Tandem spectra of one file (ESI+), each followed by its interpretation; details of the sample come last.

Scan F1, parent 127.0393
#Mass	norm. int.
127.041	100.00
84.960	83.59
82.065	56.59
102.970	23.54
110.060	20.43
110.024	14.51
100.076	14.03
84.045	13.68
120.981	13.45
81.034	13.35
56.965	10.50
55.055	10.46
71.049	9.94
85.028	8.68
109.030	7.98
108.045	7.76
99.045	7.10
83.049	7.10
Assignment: Losses from the precursor: C2H2O to 85.028, CH2O2 to 81.034. Low-mass fragments fit 99.045 C5H7O2+, 85.028 C4H5O2+, 55.055 C4H7+. RT = 162 s

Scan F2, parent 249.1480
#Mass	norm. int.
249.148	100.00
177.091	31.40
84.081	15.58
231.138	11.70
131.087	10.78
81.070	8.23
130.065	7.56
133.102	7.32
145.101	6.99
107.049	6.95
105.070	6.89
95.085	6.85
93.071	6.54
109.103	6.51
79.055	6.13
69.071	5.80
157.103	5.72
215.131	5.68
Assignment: Losses from the precursor: H2O to 231.138. Low-mass fragments fit 145.101 C11H13+, 133.102 C10H13+, 105.070 C8H9+, 95.085 C7H11+, 93.071 C7H9+, 84.081 C5H10N+, 81.070 C6H9+, 79.055 C6H7+. RT = 164 s

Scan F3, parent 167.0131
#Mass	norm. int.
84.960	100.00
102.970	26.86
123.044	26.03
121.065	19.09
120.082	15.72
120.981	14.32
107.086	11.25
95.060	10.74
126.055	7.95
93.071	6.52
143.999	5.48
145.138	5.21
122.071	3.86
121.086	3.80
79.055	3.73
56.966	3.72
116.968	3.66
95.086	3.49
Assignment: Reads as calcium adduct ion (CaC5H7N2O2+). A better scan would help confirm this. RT = 166 s

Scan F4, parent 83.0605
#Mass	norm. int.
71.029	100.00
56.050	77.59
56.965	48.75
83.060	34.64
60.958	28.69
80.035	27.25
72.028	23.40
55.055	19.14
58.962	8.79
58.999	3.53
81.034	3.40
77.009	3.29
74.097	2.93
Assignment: Losses from the precursor: HCN to 56.050. Composition C4H7N2+; not identified further. A better scan would help confirm this. Some main peaks are unassigned, so the spectrum may be mixed. RT = 168 s

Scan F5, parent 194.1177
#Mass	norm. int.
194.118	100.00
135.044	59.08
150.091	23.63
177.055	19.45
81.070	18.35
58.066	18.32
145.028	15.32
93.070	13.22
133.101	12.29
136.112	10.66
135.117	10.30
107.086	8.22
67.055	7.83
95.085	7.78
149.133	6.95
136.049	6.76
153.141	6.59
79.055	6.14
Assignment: Losses from the precursor: C3H9N to 135.044. Composition C11H16NO2+; not identified further. RT = 172 s.
Structure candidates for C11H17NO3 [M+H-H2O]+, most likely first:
- isoproterenol, CC(C)NCC(O)c1ccc(O)c(O)c1 (0.30)
- not listed (0.70)

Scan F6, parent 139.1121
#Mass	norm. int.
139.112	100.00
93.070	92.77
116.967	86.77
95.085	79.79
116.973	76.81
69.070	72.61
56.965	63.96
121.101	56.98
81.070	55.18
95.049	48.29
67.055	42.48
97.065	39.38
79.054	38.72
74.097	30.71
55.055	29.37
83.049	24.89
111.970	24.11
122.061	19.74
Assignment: Losses from the precursor: H2O to 121.101, C3H6 to 97.065, C2H6O to 93.070, C4H8 to 83.049. Ion C9H15O+, likely [M+H]+ of C9H14O; structure open. RT = 174 s.
Structure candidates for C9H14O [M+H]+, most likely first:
- Trans,cis-2,6-Nonadienal, CCC=CCCC=CC=O (0.06)
- 2-prop-2-enylcyclohexan-1-one, C=CCC1CCCCC1=O (0.04)
- not listed (0.90)

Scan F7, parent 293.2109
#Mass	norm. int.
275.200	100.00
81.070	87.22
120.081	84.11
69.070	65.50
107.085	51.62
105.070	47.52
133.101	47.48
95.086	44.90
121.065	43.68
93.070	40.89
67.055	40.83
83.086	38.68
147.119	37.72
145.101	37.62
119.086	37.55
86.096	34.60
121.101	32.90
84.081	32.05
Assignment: Losses from the precursor: H2O to 275.200. Low-mass fragments fit 133.101 C10H13+, 107.085 C8H11+, 105.070 C8H9+, 95.086 C7H11+, 93.070 C7H9+, 81.070 C6H9+, 69.070 C5H9+, 67.055 C5H7+. RT = 175 s

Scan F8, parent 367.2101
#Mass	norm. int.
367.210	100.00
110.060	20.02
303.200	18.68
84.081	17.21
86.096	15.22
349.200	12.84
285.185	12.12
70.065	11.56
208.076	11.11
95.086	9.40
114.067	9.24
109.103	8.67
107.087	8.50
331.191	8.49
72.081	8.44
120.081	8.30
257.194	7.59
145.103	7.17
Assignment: Losses from the precursor: H2O to 349.200, 2 H2O to 331.191. Low-mass fragments fit 120.081 C8H10N+, 109.103 C8H13+, 107.087 C8H11+, 95.086 C7H11+, 86.096 C5H12N+, 84.081 C5H10N+, 72.081 C4H10N+, 70.065 C4H8N+. RT = 175 s

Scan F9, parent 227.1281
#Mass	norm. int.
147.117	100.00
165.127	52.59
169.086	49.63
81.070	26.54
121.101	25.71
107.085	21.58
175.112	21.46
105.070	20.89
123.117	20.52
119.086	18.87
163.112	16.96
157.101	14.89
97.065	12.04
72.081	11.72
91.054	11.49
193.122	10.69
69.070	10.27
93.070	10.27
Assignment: Losses from the precursor: CH2O2 + H2O to 163.112, C6H10O4 to 81.070. Ion C12H19O4+, likely [M+H]+ of C12H18O4; structure open. RT = 176 s.
Structure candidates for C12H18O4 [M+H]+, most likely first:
- O=C1CC=CCCCCCCCC(=O)OO1 (in silico) (0.09)
- 5-[4-(5-oxooxolan-2-yl)butyl]oxolan-2-one, O=C1CCC(CCCCC2CCC(=O)O2)O1 (0.03)
- not listed (0.88)

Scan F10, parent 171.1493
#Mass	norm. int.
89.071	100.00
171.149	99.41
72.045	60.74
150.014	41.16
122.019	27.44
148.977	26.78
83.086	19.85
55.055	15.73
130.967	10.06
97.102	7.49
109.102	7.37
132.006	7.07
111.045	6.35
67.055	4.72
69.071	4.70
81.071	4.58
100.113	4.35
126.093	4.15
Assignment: Tentatively 3-Cyclohexyl-1,1-dimethylurea, CN(C)C(=O)NC1CCCCC1 (C9H18N2O, [M+H]+). RT = 180 s.
Structure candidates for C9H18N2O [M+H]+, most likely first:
- 3-Cyclohexyl-1,1-dimethylurea, CN(C)C(=O)NC1CCCCC1 (0.62)
- not listed (0.38)

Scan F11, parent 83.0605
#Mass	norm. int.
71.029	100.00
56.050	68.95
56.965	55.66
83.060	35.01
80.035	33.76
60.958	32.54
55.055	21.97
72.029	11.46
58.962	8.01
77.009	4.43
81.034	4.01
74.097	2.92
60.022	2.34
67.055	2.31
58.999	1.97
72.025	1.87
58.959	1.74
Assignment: Losses from the precursor: HCN to 56.050. Composition C4H7N2+; not identified further. A better scan would help confirm this. Some main peaks are unassigned, so the spectrum may be mixed. RT = 180 s

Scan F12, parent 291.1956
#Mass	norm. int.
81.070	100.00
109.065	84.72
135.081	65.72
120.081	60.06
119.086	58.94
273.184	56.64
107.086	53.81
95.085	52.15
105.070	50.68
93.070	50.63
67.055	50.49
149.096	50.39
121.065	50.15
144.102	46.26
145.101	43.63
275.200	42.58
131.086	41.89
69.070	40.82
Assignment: Losses from the precursor: H2O to 273.184. Low-mass fragments fit 145.101 C11H13+, 119.086 C9H11+, 107.086 C8H11+, 105.070 C8H9+, 95.085 C7H11+, 93.070 C7H9+, 81.070 C6H9+, 67.055 C5H7+. RT = 180 s

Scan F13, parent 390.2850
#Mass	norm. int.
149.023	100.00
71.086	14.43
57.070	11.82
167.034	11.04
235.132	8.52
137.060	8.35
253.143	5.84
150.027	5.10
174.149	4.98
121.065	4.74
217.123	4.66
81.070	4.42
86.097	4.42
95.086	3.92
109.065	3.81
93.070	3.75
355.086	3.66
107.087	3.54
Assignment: Ion formula probably C20H40NO6+. Another ion of the same compound would help confirm this. RT = 184 s

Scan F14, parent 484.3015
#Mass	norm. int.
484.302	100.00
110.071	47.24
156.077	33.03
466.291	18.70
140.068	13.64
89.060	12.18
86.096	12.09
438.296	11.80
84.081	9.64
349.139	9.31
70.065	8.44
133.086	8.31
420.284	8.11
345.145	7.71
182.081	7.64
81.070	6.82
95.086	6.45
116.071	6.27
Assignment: Losses from the precursor: H2O to 466.291, CH2O2 to 438.296, CH2O2 + H2O to 420.284. Ion C24H42N3O7+, likely [M+H]+ of C24H41N3O7; structure open. Likely class: Carboxylic acids and derivatives. A better scan would help confirm this. RT = 184 s

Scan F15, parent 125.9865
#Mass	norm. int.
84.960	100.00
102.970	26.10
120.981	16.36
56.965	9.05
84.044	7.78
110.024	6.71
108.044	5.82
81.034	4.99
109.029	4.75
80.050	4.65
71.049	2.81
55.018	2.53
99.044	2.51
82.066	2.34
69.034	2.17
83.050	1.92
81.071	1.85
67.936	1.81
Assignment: Reads as calcium adduct ion (CaC3H4NO2+). RT = 189 s

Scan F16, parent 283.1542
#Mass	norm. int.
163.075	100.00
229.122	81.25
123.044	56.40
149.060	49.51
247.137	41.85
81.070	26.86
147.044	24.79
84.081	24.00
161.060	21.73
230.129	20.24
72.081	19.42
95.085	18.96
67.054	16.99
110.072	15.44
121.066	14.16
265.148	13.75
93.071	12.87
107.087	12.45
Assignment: Losses from the precursor: 3 H2O to 229.122. Low-mass fragments fit 121.066 C8H9O+, 107.087 C8H11+, 95.085 C7H11+, 93.071 C7H9+, 84.081 C5H10N+, 81.070 C6H9+, 72.081 C4H10N+, 67.054 C5H7+. RT = 189 s

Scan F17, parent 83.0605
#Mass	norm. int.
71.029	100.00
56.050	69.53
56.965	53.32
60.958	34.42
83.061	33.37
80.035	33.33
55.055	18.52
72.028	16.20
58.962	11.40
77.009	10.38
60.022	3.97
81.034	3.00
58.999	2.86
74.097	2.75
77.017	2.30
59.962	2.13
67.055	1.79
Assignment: Losses from the precursor: HCN to 56.050. Composition C4H7N2+; not identified further. A better scan would help confirm this. Some main peaks are unassigned, so the spectrum may be mixed. RT = 191 s

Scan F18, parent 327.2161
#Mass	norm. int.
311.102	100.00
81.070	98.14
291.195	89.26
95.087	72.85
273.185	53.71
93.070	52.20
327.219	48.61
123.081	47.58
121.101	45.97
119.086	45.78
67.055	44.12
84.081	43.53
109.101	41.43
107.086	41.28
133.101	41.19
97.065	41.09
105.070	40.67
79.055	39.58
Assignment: Losses from the precursor: 2 H2O to 291.195, 3 H2O to 273.185. Low-mass fragments fit 121.101 C9H13+, 119.086 C9H11+, 109.101 C8H13+, 95.087 C7H11+, 93.070 C7H9+, 84.081 C5H10N+, 81.070 C6H9+, 67.055 C5H7+. RT = 192 s

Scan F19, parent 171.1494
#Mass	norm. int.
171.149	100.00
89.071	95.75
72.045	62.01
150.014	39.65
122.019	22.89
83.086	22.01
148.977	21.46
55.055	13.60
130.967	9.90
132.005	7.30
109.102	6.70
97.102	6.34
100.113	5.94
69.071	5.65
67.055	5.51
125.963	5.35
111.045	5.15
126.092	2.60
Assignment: Tentatively 3-Cyclohexyl-1,1-dimethylurea, CN(C)C(=O)NC1CCCCC1 (C9H18N2O, [M+H]+). RT = 194 s.
Structure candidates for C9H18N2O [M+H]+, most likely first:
- 3-Cyclohexyl-1,1-dimethylurea, CN(C)C(=O)NC1CCCCC1 (0.62)
- not listed (0.38)

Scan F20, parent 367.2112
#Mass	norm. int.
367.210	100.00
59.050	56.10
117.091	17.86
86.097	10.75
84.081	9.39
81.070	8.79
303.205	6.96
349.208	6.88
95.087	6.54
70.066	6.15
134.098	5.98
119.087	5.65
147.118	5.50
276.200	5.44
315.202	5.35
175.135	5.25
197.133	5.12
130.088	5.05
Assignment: Low-mass fragments fit 119.087 C9H11+, 95.087 C7H11+, 86.097 C5H12N+, 84.081 C5H10N+, 81.070 C6H9+, 70.066 C4H8N+, 59.050 C3H7O+. RT = 197 s

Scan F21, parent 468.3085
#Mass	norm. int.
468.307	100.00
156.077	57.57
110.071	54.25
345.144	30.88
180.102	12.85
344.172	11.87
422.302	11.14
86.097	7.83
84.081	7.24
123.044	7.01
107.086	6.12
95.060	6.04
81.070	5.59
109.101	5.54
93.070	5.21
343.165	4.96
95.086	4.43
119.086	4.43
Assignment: Losses from the precursor: CH2O2 to 422.302. Ion formula probably C24H42N3O6+. RT = 197 s.
Structure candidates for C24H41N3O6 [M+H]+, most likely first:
- CCCCCCCCC1OOC(CCCCCCCC(=O)NC(Cc2cnc[nH]2)C(=O)O)O1 (in silico) (0.11)
- not listed (0.89)

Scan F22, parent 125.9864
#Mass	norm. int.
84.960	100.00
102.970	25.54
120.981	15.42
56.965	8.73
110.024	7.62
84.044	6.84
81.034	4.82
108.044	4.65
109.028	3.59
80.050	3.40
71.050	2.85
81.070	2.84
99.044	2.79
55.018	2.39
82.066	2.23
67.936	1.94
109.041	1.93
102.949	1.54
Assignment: Reads as calcium adduct ion (CaC3H4NO2+). RT = 201 s

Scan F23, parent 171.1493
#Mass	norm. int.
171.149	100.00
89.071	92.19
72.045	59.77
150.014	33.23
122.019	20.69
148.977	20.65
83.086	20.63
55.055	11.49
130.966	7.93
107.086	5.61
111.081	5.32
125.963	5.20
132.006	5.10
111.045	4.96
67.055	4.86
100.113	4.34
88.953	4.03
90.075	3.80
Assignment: Tentatively 3-Cyclohexyl-1,1-dimethylurea, CN(C)C(=O)NC1CCCCC1 (C9H18N2O, [M+H]+). RT = 205 s.
Structure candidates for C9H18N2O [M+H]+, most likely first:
- 3-Cyclohexyl-1,1-dimethylurea, CN(C)C(=O)NC1CCCCC1 (0.62)
- not listed (0.38)

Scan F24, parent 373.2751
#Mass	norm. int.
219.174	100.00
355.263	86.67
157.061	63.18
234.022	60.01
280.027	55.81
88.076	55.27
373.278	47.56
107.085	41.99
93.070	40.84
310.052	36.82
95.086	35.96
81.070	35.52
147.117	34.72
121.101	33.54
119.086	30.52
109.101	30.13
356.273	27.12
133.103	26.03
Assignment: Losses from the precursor: H2O to 355.263. Low-mass fragments fit 147.117 C11H15+, 121.101 C9H13+, 119.086 C9H11+, 107.085 C8H11+, 95.086 C7H11+, 93.070 C7H9+, 88.076 C4H10NO+, 81.070 C6H9+. RT = 211 s

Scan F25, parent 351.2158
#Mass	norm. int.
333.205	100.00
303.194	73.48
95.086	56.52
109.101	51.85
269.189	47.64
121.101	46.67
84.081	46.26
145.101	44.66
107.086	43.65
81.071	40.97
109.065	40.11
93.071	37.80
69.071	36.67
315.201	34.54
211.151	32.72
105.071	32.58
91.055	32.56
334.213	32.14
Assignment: Losses from the precursor: H2O to 333.205. Low-mass fragments fit 145.101 C11H13+, 121.101 C9H13+, 109.101 C8H13+, 107.086 C8H11+, 95.086 C7H11+, 93.071 C7H9+, 84.081 C5H10N+, 81.071 C6H9+. RT = 213 s

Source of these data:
Sample origin: Mus musculus
MS platform: Q-Exactive
Preparation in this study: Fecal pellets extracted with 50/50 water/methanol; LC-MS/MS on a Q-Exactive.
Genotype: LDLR knockout
Extract: 50/50 water/methanol
Treatment: room air control
Dose: 4 weeks
Latitude and longitude as deposited: 32.84 N, 117.26 W
Setting: On counter
Material: feces
Medium: high-fat diet
Cage: 12
Time: collection 1
Study: Mouse Fecal Metabolites
